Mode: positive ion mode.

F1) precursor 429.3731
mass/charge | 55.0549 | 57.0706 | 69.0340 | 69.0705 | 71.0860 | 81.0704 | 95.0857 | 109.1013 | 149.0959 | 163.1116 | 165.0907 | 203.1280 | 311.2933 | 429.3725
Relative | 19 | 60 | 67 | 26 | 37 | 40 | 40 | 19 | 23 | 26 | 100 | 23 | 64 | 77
annotation | C4H7+ | C4H9+ | C4H5O+ | C5H9+ | C5H11+ | C6H9+ | C7H11+ | C8H13+ | C10H13O+ | C11H15O+ | C10H13O2+ | - | - | C29H49O2+ (precursor)
Call: C29H49O2+; most likely C29H48O2 as [M+H]+. No structure assigned. Estimated probability 0.72. Eluted at 240 s.
Candidates, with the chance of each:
  Cc1c(C)c2c(c(C)c1O)C=CC(C)(CCCC(C)CCCC(C)CCCC(C)C)O2 as [M+H]+: 0.26
  Tocopherylquinone, CC1=C(C)C(=O)C(CCC(C)(O)CCCC(C)CCCC(C)CCCC(C)C)=C(C)C1=O as [M+H-H2O]+: 0.09
  CC(=C=Cc1c(C)c(O)c(C)c(C)c1O)CCCC(C)CCCC(C)CCCC(C)C as [M+H]+: 0.09
  something else: 0.56

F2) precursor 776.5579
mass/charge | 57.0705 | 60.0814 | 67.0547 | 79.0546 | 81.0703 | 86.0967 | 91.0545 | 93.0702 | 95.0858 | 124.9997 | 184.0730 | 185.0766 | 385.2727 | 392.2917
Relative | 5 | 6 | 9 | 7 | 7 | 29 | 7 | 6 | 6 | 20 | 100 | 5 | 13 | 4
annotation | C4H9+ | C3H10N+ | C5H7+ | C6H7+ | C6H9+ | C5H12N+ | C7H7+ | C7H9+ | C7H11+ | C2H6O4P+ | C5H15NO4P+ | - | - | C20H43NO4P+
Call: Tentative composition C45H79NO7P+. Likely class: Glycerophospholipids. Estimated probability 0.85. Eluted at 241 s.

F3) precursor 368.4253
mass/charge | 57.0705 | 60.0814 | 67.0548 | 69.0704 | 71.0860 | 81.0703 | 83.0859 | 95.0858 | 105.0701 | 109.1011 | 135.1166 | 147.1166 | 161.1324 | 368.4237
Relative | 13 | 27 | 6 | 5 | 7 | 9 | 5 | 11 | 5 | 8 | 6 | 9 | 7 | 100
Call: Tentative composition C25H54N+. Eluted at 242 s.

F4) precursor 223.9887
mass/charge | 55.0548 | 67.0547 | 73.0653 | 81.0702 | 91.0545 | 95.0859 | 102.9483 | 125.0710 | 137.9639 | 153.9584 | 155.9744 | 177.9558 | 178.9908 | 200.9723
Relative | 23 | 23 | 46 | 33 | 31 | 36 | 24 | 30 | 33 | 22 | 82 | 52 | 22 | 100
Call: Likely inorganic or metal-containing ion. A better scan would help confirm this. Estimated probability 0.78. Eluted at 243 s.

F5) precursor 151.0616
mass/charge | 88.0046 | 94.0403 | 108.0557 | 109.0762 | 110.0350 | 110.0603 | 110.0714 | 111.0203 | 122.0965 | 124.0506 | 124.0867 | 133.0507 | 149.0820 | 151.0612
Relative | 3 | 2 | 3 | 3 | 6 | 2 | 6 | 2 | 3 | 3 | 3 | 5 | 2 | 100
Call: Composition C6H7N4O+; not identified further. Eluted at 244 s.

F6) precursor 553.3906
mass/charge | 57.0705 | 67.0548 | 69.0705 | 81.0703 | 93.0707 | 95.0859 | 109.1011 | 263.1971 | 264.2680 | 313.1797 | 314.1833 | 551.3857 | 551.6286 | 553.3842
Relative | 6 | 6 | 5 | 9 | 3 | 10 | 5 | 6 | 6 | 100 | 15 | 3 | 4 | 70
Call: Low-mass fragments fit 95.0859 C7H11+, 81.0703 C6H9+, 67.0548 C5H7+, 57.0705 C4H9+. Eluted at 244 s.

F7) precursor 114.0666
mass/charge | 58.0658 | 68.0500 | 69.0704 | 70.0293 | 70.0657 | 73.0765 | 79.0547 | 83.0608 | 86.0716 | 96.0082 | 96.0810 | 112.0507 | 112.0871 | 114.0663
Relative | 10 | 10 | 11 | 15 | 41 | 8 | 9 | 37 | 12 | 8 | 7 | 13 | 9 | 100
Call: Composition C4H8N3O+; not identified further. Eluted at 244 s.

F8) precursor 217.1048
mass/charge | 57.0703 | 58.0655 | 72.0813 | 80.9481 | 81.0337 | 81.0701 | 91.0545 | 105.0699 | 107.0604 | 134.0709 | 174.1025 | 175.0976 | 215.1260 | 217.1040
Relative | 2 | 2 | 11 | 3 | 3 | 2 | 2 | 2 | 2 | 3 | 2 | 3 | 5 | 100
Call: Tentative composition C8H18NaO5+. This spectrum alone may not be enough to confirm it. Eluted at 245 s.

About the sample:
Acquired on: Q Exactive Plus
Preparation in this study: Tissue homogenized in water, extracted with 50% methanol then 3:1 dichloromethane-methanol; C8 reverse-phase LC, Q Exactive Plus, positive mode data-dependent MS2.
Run type: standard
Method: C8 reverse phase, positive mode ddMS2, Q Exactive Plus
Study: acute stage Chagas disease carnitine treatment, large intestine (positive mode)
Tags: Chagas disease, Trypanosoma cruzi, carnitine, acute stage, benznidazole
